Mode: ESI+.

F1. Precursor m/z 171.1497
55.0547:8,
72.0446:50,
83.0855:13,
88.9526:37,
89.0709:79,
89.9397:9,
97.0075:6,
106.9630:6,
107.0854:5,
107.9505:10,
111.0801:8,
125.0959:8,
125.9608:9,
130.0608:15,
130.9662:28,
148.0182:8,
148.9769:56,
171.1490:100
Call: Likely 3-Cyclohexyl-1,1-dimethylurea, CN(C)C(=O)NC1CCCCC1 (C9H18N2O, [M+H]+). Retention 197 s.

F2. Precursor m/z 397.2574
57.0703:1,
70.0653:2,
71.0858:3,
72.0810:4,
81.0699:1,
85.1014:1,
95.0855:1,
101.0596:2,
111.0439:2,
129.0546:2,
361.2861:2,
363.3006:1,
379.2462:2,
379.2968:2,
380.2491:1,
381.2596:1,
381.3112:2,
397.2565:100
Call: Precursor loses H2O to 379.2462. By mass alone: 95.0855 C7H11+, 85.1014 C6H13+, 81.0699 C6H9+, 72.0810 C4H10N+, 71.0858 C5H11+, 70.0653 C4H8N+, 57.0703 C4H9+. Retention 198 s.

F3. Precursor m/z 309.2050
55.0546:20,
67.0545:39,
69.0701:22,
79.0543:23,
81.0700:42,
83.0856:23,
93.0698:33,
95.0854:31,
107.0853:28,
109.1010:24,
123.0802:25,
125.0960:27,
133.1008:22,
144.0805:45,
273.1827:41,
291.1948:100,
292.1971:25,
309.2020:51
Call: Precursor loses H2O to 291.1948, 2 H2O to 273.1827. By mass alone: 144.0805 C10H10N+, 133.1008 C10H13+, 109.1010 C8H13+, 107.0853 C8H11+, 95.0854 C7H11+, 93.0698 C7H9+, 83.0856 C6H11+, 81.0700 C6H9+, 79.0543 C6H7+, 69.0701 C5H9+, 67.0545 C5H7+, 55.0546 C4H7+. Retention 214 s.

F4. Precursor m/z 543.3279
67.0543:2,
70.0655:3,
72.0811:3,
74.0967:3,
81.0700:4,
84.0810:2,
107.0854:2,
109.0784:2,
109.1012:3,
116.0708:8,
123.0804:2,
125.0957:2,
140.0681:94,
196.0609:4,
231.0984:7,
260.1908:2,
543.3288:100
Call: Composition C30H48NaO7+; not identified further. This ion alone may not settle the call. Retention 219 s.

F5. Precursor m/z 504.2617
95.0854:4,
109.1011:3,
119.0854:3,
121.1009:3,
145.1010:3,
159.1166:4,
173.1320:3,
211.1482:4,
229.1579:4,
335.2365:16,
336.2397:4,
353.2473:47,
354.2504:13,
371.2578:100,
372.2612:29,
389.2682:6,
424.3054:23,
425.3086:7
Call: Tentative composition C24H42NO8S+. Retention 221 s.

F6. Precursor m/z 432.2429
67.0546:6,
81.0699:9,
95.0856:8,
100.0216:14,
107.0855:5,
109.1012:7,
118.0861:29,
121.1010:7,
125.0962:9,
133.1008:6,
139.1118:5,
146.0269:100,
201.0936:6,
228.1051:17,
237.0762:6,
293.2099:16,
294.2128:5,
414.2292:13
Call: C21H38NO6S+; most likely C21H37NO6S as [M+H]+. No structure assigned. A better scan would help confirm this. Retention 226 s.
Peak formulas, by exact mass: 67.0546 = C5H7+; 81.0699 = C6H9+; 95.0856 = C7H11+; 100.0216 = C4H6NS+; 107.0855 = C8H11+; 109.1012 = C8H13+; 118.0861 = C5H12NO2+; 125.0962 = C8H13O+; 133.1008 = C10H13+; 139.1118 = C9H15O+; 146.0269 = C5H8NO2S+; 201.0936 = C10H17O2S+; 228.1051 = C11H18NO2S+; 237.0762 = C12H13O5+ loss of C9H25NOS; 293.2099 = C18H29O3+ loss of C3H9NO3S; 414.2292 = C21H36NO5S+ loss of H2O

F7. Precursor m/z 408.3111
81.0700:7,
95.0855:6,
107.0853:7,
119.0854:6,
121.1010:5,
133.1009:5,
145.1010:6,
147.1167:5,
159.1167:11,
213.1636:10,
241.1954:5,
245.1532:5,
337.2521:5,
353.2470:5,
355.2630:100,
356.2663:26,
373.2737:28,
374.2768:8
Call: Tentatively 7alpha-hydroxy-3-oxo-5beta-cholan-24-oate, CC(CCC(=O)O)C1CCC2C3C(O)CC4CC(=O)CCC4(C)C3CCC12C or a related isomer (C24H38O4, [M+NH4]+). Class: Steroids and steroid derivatives. Retention 233 s.
Structure candidates for C24H38O4 [M+NH4]+, most likely first: Apocholic acid, CC(CCC(=O)O)C1CCC2=C3CCC4CC(O)CCC4(C)C3CC(O)C21C: 0.30; 7alpha-hydroxy-3-oxo-5beta-cholan-24-oate, CC(CCC(=O)O)C1CCC2C3C(O)CC4CC(=O)CCC4(C)C3CCC12C: 0.12; something else: 0.58
Peak formulas, by exact mass: 81.0700 = C6H9+; 95.0855 = C7H11+; 107.0853 = C8H11+; 119.0854 = C9H11+; 133.1009 = C10H13+; 145.1010 = C11H13+; 147.1167 = C11H15+; 159.1167 = C12H15+; 213.1636 = C16H21+ loss of C8H21NO4; 337.2521 = C24H33O+ loss of H9NO3; 355.2630 = C24H35O2+ loss of 2 H2O + NH3; 373.2737 = C24H37O3+ loss of H2O + NH3

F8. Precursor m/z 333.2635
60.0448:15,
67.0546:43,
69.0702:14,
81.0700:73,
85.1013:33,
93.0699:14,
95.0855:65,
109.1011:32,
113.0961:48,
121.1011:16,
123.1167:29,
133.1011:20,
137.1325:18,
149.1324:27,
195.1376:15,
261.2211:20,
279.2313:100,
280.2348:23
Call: C18H37O5+; most likely C18H36O5 as [M+H]+. No structure assigned. A better scan would help confirm this. Retention 235 s.
Peak formulas, by exact mass: 67.0546 = C5H7+; 69.0702 = C5H9+; 81.0700 = C6H9+; 85.1013 = C6H13+; 93.0699 = C7H9+; 95.0855 = C7H11+; 109.1011 = C8H13+; 113.0961 = C7H13O+; 123.1167 = C9H15+; 133.1011 = C10H13+; 137.1325 = C10H17+ loss of C8H20O5; 149.1324 = C11H17+ loss of C7H20O5; 261.2211 = C18H29O+ loss of H8O4; 279.2313 = C18H31O2+ loss of 3 H2O

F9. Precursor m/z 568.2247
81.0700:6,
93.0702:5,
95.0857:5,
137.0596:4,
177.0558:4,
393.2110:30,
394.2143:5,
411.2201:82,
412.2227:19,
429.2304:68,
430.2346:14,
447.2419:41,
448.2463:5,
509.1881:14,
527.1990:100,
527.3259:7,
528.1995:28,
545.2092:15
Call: By mass alone: 95.0857 C7H11+, 93.0702 C7H9+, 81.0700 C6H9+. Retention 240 s.

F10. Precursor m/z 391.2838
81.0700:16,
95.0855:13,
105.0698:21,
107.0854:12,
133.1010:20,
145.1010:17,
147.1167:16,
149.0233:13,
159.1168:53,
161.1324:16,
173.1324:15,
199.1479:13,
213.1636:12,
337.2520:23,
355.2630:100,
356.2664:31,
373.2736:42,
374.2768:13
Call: [M+H-H2O]+ of C24H40O5; probably cholic acid, CC(CCC(=O)O)C1CCC2C3C(O)CC4CC(O)CCC4(C)C3CC(O)C12C or a near isomer. Class: Steroids and steroid derivatives. Retention 243 s.
Structure candidates, most likely first: cholic acid, CC(CCC(=O)O)C1CCC2C3C(O)CC4CC(O)CCC4(C)C3CC(O)C12C as [M+H-H2O]+: 0.35; CC(CCC(=O)O)C1CCC2C3CCC4CC(O)CCC4(C)C34OC4CC12C as [M+H]+: 0.04; 3beta-Hydroxy-11-oxo-5beta-cholan-24-oic Acid, CC(CCC(=O)O)C1CCC2C3CCC4CC(O)CCC4(C)C3C(=O)CC12C as [M+H]+: 0.04; CC(CCC(=O)O)C1CCC2C3C(O)CC4CC(O)CCC4(C)C3C(O)CC12C as [M+H-H2O]+: 0.04; 3alpha,12alpha,15alpha-Trihydroxy-5beta-cholan-24-oic Acid, CC(CCC(=O)O)C1CC(O)C2C3CCC4CC(O)CCC4(C)C3CC(O)C12C as [M+H-H2O]+: 0.04; something else: 0.49
Peak formulas, by exact mass: 81.0700 = C6H9+; 95.0855 = C7H11+; 105.0698 = C8H9+; 107.0854 = C8H11+; 133.1010 = C10H13+; 145.1010 = C11H13+; 147.1167 = C11H15+; 149.0233 = C8H5O3+; 159.1168 = C12H15+; 161.1324 = C12H17+; 173.1324 = C13H17+; 199.1479 = C15H19+ loss of C9H20O4; 213.1636 = C16H21+ loss of C8H18O4; 337.2520 = C24H33O+ loss of 3 H2O; 355.2630 = C24H35O2+ loss of 2 H2O; 373.2736 = C24H37O3+ loss of H2O

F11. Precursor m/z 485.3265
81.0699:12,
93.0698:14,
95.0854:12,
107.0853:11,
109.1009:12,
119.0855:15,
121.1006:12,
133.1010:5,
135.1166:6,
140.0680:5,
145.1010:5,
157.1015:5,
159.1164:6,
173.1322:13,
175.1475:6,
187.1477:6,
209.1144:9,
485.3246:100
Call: Tentative composition C30H45O5+. Retention 251 s.
Peak formulas, by exact mass: 81.0699 = C6H9+; 93.0698 = C7H9+; 95.0854 = C7H11+; 107.0853 = C8H11+; 109.1009 = C8H13+; 119.0855 = C9H11+; 133.1010 = C10H13+; 135.1166 = C10H15+; 145.1010 = C11H13+; 157.1015 = C12H13+; 159.1164 = C12H15+; 173.1322 = C13H17+; 175.1475 = C13H19+; 187.1477 = C14H19+; 485.3246 = precursor

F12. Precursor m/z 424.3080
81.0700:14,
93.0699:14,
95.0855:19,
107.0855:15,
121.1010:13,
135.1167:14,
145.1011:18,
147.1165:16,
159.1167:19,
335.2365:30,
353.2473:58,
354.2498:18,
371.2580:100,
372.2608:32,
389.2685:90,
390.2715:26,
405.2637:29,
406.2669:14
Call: [M+NH4]+ of C24H38O5; probably 3-alpha-7-beta-12-keto, CC(CCC(=O)O)C1CCC2C3C(O)CC4CC(O)CCC4(C)C3CC(=O)C12C or a near isomer. Class: Steroids and steroid derivatives. Retention 255 s.
Structure candidates for C24H38O5 [M+NH4]+, most likely first: 3-alpha-7-beta-12-keto, CC(CCC(=O)O)C1CCC2C3C(O)CC4CC(O)CCC4(C)C3CC(=O)C12C: 0.44; CC(CCC(=O)O)C1CCC2C3C(=O)C(O)C4CC(O)CCC4(C)C3CCC12C: 0.05; 3alpha,12beta-Dihydroxy-11-oxo-5beta-cholan-24-oic Acid, CC(CCC(=O)O)C1CCC2C3CCC4CC(O)CCC4(C)C3C(=O)C(O)C12C: 0.04; CC(CCC(=O)O)C1CCC2C3OC(=O)CC4CC(O)CCC4(C)C3CCC12C: 0.03; CC(CCC(=O)O)C1CC(=O)C2C3CCC4CC(O)CCC4(C)C3CC(O)C12C: 0.03; something else: 0.41
Peak formulas, by exact mass: 81.0700 = C6H9+; 93.0699 = C7H9+; 95.0855 = C7H11+; 107.0855 = C8H11+; 135.1167 = C10H15+; 145.1011 = C11H13+; 147.1165 = C11H15+; 159.1167 = C12H15+; 335.2365 = C24H31O+ loss of H11NO4; 353.2473 = C24H33O2+ loss of H9NO3; 371.2580 = C24H35O3+ loss of 2 H2O + NH3; 389.2685 = C24H37O4+ loss of H2O + NH3

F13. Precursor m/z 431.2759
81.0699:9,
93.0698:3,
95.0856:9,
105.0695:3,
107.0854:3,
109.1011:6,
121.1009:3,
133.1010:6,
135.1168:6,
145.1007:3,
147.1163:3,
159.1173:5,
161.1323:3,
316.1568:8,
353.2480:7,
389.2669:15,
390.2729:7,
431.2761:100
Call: Tentatively Muricholic acid, CC(CCC(=O)O)C1CCC2C3C(O)C(O)C4CC(O)CCC4(C)C3CCC12C or a related isomer (C24H40O5, [M+Na]+). Retention 258 s.
Structure candidates for C24H40O5 [M+Na]+, most likely first: Muricholic acid, CC(CCC(=O)O)C1CCC2C3C(O)C(O)C4CC(O)CCC4(C)C3CCC12C: 0.34; something else: 0.66
Peak formulas, by exact mass: 81.0699 = C6H9+; 93.0698 = C7H9+; 95.0856 = C7H11+; 105.0695 = C8H9+; 107.0854 = C8H11+; 109.1011 = C8H13+; 133.1010 = C10H13+; 135.1168 = C10H15+; 145.1007 = C11H13+; 147.1163 = C11H15+; 159.1173 = C12H15+; 161.1323 = C12H17+; 353.2480 = C24H33O2+ loss of H7NaO3; 389.2669 = C22H38NaO4+ loss of C2H2O; 431.2761 = precursor

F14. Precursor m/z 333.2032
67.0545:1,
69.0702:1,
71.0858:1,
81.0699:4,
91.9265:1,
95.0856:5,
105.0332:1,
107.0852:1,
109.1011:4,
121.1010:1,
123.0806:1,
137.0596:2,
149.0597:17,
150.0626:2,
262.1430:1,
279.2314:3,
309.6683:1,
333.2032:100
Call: C18H30NaO4+; most likely C18H30O4 as [M+Na]+. No structure assigned. Retention 259 s.
Peak formulas, by exact mass: 67.0545 = C5H7+; 69.0702 = C5H9+; 71.0858 = C5H11+; 81.0699 = C6H9+; 95.0856 = C7H11+; 105.0332 = C7H5O+; 107.0852 = C8H11+; 109.1011 = C8H13+; 123.0806 = C8H11O+; 137.0596 = C8H9O2+ loss of C10H21NaO2; 149.0597 = C9H9O2+ loss of C9H21NaO2; 333.2032 = precursor

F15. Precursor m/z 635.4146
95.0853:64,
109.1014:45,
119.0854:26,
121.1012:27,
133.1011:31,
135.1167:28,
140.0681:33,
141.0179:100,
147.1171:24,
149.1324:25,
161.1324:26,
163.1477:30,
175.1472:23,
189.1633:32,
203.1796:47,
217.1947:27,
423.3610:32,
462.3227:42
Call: C36H59O9+; most likely C36H58O9 as [M+H]+. No structure assigned. Retention 269 s.
Structure candidates for C36H58O9 [M+H]+, most likely first: soyasapogenol B 3-O-beta-glucuronide, CC1(C)CC(O)C2(C)CCC3(C)C(=CCC4C5(C)CCC(OC6OC(C(=O)O)C(O)C(O)C6O)C(C)(CO)C5CCC43C)C2C1: 0.17; something else: 0.83
Peak formulas, by exact mass: 95.0853 = C7H11+; 109.1014 = C8H13+; 119.0854 = C9H11+; 133.1011 = C10H13+; 135.1167 = C10H15+; 141.0179 = C6H5O4+; 147.1171 = C11H15+; 149.1324 = C11H17+; 161.1324 = C12H17+; 163.1477 = C12H19+; 175.1472 = C13H19+; 189.1633 = C14H21+; 203.1796 = C15H23+; 217.1947 = C16H25+; 423.3610 = C30H47O+

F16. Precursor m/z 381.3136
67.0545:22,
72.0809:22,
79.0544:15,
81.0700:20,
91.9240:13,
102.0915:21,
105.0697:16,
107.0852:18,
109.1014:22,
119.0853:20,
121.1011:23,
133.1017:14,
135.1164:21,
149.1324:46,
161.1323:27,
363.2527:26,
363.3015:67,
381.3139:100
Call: Tentative composition C27H41O+. Retention 269 s.
Peak formulas, by exact mass: 67.0545 = C5H7+; 79.0544 = C6H7+; 81.0700 = C6H9+; 105.0697 = C8H9+; 107.0852 = C8H11+; 109.1014 = C8H13+; 119.0853 = C9H11+; 133.1017 = C10H13+; 135.1164 = C10H15+; 149.1324 = C11H17+; 161.1323 = C12H17+; 363.3015 = C27H39+ loss of H2O; 381.3139 = precursor

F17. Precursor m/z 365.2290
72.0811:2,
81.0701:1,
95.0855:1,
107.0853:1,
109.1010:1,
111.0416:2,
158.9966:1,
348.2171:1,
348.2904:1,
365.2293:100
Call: Tentative composition C21H33O5+. A better scan would help confirm this. Retention 272 s.

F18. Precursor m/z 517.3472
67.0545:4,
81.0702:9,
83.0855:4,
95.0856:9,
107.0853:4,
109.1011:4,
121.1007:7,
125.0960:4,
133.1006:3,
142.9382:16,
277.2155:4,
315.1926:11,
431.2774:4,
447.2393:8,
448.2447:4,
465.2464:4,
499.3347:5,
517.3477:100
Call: Tentative composition C29H50NaO6+. A better scan would help confirm this. Retention 288 s.
Peak formulas, by exact mass: 67.0545 = C5H7+; 81.0702 = C6H9+; 83.0855 = C6H11+; 95.0856 = C7H11+; 107.0853 = C8H11+; 109.1011 = C8H13+; 125.0960 = C8H13O+; 133.1006 = C10H13+; 315.1926 = C18H28NaO3+; 517.3477 = precursor

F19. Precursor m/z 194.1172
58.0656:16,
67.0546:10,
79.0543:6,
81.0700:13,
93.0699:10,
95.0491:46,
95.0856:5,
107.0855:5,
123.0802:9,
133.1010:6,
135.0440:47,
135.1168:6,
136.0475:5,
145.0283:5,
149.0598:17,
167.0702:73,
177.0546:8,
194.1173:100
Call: Composition C11H16NO2+; not identified further. Retention 295 s.
Peak formulas, by exact mass: 58.0656 = C3H8N+ loss of C8H8O2; 67.0546 = C5H7+ loss of C6H9NO2; 79.0543 = C6H7+ loss of C5H9NO2; 81.0700 = C6H9+ loss of C5H7NO2; 93.0699 = C7H9+ loss of C4H7NO2; 95.0491 = C6H7O+ loss of C5H9NO; 95.0856 = C7H11+ loss of C4H5NO2; 107.0855 = C8H11+ loss of C3H5NO2; 123.0802 = C8H11O+ loss of C3H5NO; 133.1010 = C10H13+ loss of CH3NO2; 135.0440 = C8H7O2+ loss of C3H9N; 135.1168 = C10H15+ loss of CHNO2; 149.0598 = C9H9O2+ loss of C2H7N; 194.1173 = precursor

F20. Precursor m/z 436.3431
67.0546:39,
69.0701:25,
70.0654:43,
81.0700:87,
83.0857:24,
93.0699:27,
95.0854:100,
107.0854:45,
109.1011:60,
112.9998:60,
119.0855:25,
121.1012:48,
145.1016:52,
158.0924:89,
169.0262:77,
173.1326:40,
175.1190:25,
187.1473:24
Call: Tentative composition C26H46NO4+. A better scan would help confirm this. Retention 299 s.
Peak formulas, by exact mass: 67.0546 = C5H7+; 69.0701 = C5H9+; 81.0700 = C6H9+; 83.0857 = C6H11+; 93.0699 = C7H9+; 95.0854 = C7H11+; 107.0854 = C8H11+; 109.1011 = C8H13+; 119.0855 = C9H11+; 145.1016 = C11H13+; 173.1326 = C13H17+; 187.1473 = C14H19+

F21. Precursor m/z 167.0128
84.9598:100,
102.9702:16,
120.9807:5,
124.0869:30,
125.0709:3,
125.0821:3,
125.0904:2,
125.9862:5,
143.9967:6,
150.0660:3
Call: Likely calcium adduct ion: CaC5H7N2O2+. Retention 300 s.

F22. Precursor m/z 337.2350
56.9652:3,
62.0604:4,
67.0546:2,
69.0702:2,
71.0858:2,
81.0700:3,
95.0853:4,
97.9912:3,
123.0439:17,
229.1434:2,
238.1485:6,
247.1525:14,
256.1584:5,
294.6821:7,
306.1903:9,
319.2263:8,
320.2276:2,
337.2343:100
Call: Tentative composition C20H33O4+. A better scan would help confirm this. Retention 303 s.

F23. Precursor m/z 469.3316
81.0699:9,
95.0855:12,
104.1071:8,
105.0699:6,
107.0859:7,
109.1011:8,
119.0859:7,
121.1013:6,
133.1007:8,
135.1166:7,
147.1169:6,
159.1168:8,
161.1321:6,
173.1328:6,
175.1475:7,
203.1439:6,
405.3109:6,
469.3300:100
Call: C30H45O4+; most likely C30H44O4 as [M+H]+. No structure assigned. Retention 304 s.
Peak formulas, by exact mass: 81.0699 = C6H9+; 95.0855 = C7H11+; 105.0699 = C8H9+; 107.0859 = C8H11+; 109.1011 = C8H13+; 119.0859 = C9H11+; 133.1007 = C10H13+; 135.1166 = C10H15+; 147.1169 = C11H15+; 159.1168 = C12H15+; 161.1321 = C12H17+; 173.1328 = C13H17+; 175.1475 = C13H19+; 203.1439 = C14H19O+; 469.3300 = precursor

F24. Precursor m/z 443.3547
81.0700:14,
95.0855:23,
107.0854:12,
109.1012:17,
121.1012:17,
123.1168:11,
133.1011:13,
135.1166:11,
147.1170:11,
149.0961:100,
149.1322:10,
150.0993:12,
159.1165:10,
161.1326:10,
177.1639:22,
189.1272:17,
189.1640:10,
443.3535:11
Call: Tentative composition C29H47O3+. A better scan would help confirm this. Retention 307 s.
Peak formulas, by exact mass: 81.0700 = C6H9+; 95.0855 = C7H11+; 107.0854 = C8H11+; 109.1012 = C8H13+; 123.1168 = C9H15+; 133.1011 = C10H13+; 135.1166 = C10H15+; 147.1170 = C11H15+; 149.0961 = C10H13O+; 149.1322 = C11H17+; 159.1165 = C12H15+; 161.1326 = C12H17+; 177.1639 = C13H21+; 189.1272 = C13H17O+; 189.1640 = C14H21+; 443.3535 = precursor

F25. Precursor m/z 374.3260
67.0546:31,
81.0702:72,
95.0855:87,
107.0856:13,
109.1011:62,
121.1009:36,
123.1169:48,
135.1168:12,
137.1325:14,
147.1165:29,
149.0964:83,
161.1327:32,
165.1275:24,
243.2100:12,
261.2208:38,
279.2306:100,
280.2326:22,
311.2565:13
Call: C21H44NO4+; most likely C21H40O4 as [M+NH4]+. No structure assigned. Retention 308 s.
Peak formulas, by exact mass: 67.0546 = C5H7+; 81.0702 = C6H9+; 95.0855 = C7H11+; 107.0856 = C8H11+; 109.1011 = C8H13+; 123.1169 = C9H15+; 135.1168 = C10H15+; 137.1325 = C10H17+; 147.1165 = C11H15+; 149.0964 = C10H13O+; 161.1327 = C12H17+; 165.1275 = C11H17O+; 243.2100 = C18H27+ loss of C3H17NO4; 261.2208 = C18H29O+ loss of C3H15NO3; 279.2306 = C18H31O2+ loss of C3H13NO2; 311.2565 = C19H35O3+ loss of C2H9NO

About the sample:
Species: Mus musculus
Acquired on: Q Exactive
Run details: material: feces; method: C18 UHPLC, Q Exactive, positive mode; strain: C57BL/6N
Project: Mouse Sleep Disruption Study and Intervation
Keywords: Sleep Disruption
Repository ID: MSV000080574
